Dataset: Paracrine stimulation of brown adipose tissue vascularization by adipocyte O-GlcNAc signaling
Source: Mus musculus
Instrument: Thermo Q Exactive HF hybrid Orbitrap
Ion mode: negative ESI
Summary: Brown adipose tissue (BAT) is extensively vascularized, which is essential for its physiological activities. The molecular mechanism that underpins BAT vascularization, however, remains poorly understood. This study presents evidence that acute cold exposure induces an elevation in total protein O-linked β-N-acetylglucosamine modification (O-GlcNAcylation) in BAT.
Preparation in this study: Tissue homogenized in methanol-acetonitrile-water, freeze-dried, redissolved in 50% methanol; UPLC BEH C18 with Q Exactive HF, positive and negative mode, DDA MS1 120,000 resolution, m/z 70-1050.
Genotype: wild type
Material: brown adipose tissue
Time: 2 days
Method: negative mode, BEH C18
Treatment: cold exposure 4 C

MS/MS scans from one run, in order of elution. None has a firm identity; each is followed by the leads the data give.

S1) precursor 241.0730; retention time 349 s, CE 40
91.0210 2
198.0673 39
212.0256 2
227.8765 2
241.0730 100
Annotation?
[M-H]- of C12H10N4O2; probably lumichrome, Cc1cc2nc3[nH]c(=O)[nH]c(=O)c3nc2cc1C or a near isomer.
Possible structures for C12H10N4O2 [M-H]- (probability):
lumichrome, Cc1cc2nc3[nH]c(=O)[nH]c(=O)c3nc2cc1C, p=0.48
none of these, p=0.52
Peak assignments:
241.0730 = C12H9N4O2- precursor
198.0673 = C11H8N3O- (HNCO lost)

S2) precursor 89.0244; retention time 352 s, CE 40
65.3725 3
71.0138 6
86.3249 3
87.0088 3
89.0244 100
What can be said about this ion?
Ion formula C3H5O3-; adduct and structure open. This scan alone may not settle the call.

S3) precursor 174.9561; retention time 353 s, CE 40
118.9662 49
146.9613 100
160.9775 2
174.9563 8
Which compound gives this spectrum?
Reads as inorganic or metal-containing ion. This scan alone may not settle the call.

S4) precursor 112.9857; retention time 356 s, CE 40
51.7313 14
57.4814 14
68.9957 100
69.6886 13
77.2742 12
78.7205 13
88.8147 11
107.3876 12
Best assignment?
[M-H]- of C2HF3O2, probably Trifluoroacetic acid, O=C(O)C(F)(F)F. Likely class: Carboxylic acids and derivatives. This scan alone may not settle the call.
Possible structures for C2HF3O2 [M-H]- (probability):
Trifluoroacetic acid, O=C(O)C(F)(F)F, p=0.77
none of these, p=0.23
Peak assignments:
68.9957 = CF3- (CO2 lost)

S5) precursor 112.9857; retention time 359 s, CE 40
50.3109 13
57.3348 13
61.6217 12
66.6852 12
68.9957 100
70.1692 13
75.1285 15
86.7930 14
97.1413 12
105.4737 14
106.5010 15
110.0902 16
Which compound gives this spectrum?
Ion formula C2F3O2-; adduct and structure open. This scan alone may not settle the call. Some main peaks are unassigned, so the spectrum may be mixed.

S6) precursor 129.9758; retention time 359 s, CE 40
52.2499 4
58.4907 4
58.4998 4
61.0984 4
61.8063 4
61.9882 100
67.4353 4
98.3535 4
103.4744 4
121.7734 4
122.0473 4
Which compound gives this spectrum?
Reads as inorganic or metal-containing ion. This scan alone may not settle the call.

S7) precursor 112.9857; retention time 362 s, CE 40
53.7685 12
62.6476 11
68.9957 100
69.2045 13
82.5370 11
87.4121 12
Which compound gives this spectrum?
[M-H]- of C2HF3O2, probably Trifluoroacetic acid, O=C(O)C(F)(F)F. This scan alone may not settle the call.
Possible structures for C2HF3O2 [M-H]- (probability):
Trifluoroacetic acid, O=C(O)C(F)(F)F, p=0.77
none of these, p=0.23
Peak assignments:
68.9957 = CF3- (CO2 lost)

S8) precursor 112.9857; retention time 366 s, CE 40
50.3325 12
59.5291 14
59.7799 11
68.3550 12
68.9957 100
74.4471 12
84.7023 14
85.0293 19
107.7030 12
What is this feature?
Tentatively Trifluoroacetic acid, O=C(O)C(F)(F)F or a related isomer (C2HF3O2, [M-H]-). Some main peaks are unassigned, so the spectrum may be mixed.

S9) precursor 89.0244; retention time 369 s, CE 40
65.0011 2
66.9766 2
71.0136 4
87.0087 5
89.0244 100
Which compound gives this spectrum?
Ion formula C3H5O3-; adduct and structure open.

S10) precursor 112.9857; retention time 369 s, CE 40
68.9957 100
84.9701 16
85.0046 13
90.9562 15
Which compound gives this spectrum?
[M-H]- of C2HF3O2; best candidate, uncertain: Trifluoroacetic acid, O=C(O)C(F)(F)F.
Possible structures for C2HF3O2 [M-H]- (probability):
Trifluoroacetic acid, O=C(O)C(F)(F)F, p=0.60
2,2-difluoro-2-hydroxyacetyl fluoride, O=C(F)C(O)(F)F, p=0.11
3,3,4-trifluorodioxetane, FC1OOC1(F)F, p=0.05
none of these, p=0.24
Peak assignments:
68.9957 = CF3- (CO2 lost)

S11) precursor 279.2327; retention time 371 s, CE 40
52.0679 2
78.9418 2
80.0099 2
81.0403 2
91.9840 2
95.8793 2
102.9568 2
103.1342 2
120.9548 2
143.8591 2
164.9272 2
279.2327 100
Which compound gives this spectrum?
Tentative composition C18H31O2-.

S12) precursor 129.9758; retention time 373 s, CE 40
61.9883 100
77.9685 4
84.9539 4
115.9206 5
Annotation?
Reads as inorganic or metal-containing ion. This scan alone may not settle the call.

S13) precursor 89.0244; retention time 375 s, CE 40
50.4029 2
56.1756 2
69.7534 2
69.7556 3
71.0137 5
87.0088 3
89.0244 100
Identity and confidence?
Ion formula C3H5O3-; adduct and structure open. This scan alone may not settle the call.

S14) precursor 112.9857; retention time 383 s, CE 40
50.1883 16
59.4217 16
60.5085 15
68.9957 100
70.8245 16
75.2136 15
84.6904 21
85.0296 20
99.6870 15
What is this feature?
Tentatively Trifluoroacetic acid, O=C(O)C(F)(F)F or a related isomer (C2HF3O2, [M-H]-). Some main peaks are unassigned, so the spectrum may be mixed.

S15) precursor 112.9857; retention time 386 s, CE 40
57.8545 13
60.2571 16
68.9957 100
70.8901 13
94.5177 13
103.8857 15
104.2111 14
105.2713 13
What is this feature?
[M-H]- of C2HF3O2; best candidate, uncertain: Trifluoroacetic acid, O=C(O)C(F)(F)F.
Possible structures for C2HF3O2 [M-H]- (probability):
Trifluoroacetic acid, O=C(O)C(F)(F)F, p=0.58
2,2-difluoro-2-hydroxyacetyl fluoride, O=C(F)C(O)(F)F, p=0.13
3,3,4-trifluorodioxetane, FC1OOC1(F)F, p=0.05
none of these, p=0.24
Peak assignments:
68.9957 = CF3- (CO2 lost)

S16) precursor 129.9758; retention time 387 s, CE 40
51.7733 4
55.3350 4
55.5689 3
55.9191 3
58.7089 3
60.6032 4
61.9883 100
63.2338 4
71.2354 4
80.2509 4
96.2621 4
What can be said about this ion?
Reads as inorganic or metal-containing ion. This scan alone may not settle the call.

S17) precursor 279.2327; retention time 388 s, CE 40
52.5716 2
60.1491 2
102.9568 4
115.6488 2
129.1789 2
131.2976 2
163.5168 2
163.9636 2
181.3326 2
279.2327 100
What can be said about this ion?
Tentative composition C18H31O2-. This scan alone may not settle the call.

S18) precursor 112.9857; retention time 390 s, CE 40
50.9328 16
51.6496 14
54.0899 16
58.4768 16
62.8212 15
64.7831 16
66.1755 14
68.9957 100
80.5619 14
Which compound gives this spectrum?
Ion formula C2F3O2-; adduct and structure open. This scan alone may not settle the call. Some main peaks are unassigned, so the spectrum may be mixed.

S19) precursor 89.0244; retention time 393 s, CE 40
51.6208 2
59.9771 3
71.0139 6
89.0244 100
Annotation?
Ion C3H5O3-, likely [M-H]- of C3H6O3; structure open. This scan alone may not settle the call.
Possible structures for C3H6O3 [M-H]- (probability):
Lactic acid, CC(O)C(=O)O, p=0.30
prop-2-ene-1,1,2-triol, C=C(O)C(O)O, p=0.08
3,3-dihydroxypropanal, O=CCC(O)O, p=0.08
Dihydroxyacetone, O=C(CO)CO, p=0.06
Methoxyacetic acid, COCC(=O)O, p=0.03
none of these, p=0.45
Peak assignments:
89.0244 = C3H5O3- precursor
71.0139 = C3H3O2- (H2O lost)

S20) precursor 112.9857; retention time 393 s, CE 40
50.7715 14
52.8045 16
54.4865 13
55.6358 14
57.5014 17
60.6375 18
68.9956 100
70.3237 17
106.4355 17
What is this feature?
Ion formula C2F3O2-; adduct and structure open. This scan alone may not settle the call. Some main peaks are unassigned, so the spectrum may be mixed.

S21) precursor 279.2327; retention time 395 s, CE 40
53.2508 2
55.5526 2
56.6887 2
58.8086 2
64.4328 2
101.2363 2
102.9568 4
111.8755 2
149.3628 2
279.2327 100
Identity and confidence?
Tentative composition C18H31O2-. This scan alone may not settle the call.

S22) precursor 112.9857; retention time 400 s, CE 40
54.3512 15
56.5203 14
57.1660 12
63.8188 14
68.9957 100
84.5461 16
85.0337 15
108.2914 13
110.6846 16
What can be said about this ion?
Tentatively Trifluoroacetic acid, O=C(O)C(F)(F)F or a related isomer (C2HF3O2, [M-H]-). Some main peaks are unassigned, so the spectrum may be mixed.

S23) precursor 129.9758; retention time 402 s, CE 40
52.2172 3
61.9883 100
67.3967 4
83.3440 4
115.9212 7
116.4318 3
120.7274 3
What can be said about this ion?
Reads as inorganic or metal-containing ion.

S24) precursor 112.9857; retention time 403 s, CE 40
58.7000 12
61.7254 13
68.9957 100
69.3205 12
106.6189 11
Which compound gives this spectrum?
[M-H]- of C2HF3O2, probably Trifluoroacetic acid, O=C(O)C(F)(F)F. Likely class: Carboxylic acids and derivatives. This scan alone may not settle the call.
Possible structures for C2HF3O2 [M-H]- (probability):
Trifluoroacetic acid, O=C(O)C(F)(F)F, p=0.77
none of these, p=0.23
Peak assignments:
68.9957 = CF3- (CO2 lost)

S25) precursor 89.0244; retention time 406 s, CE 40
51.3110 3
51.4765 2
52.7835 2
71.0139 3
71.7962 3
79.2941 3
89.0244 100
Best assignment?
Ion formula C3H5O3-; adduct and structure open. This scan alone may not settle the call.

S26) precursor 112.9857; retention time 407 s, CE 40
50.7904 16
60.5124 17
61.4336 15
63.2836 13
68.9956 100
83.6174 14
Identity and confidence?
[M-H]- of C2HF3O2, probably Trifluoroacetic acid, O=C(O)C(F)(F)F. This scan alone may not settle the call.
Possible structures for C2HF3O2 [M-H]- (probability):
Trifluoroacetic acid, O=C(O)C(F)(F)F, p=0.76
none of these, p=0.24
Peak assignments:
68.9956 = CF3- (CO2 lost)

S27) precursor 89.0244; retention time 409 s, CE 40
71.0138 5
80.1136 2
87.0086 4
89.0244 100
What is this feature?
Ion C3H5O3-, likely [M-H]- of C3H6O3; structure open.

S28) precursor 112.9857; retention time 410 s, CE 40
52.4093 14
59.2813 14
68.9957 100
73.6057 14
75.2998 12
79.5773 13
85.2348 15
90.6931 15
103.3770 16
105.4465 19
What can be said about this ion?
Ion formula C2F3O2-; adduct and structure open. This scan alone may not settle the call. Some main peaks are unassigned, so the spectrum may be mixed.

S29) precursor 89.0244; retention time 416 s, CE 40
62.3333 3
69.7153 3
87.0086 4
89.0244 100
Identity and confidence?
Ion formula C3H5O3-; adduct and structure open. This scan alone may not settle the call.
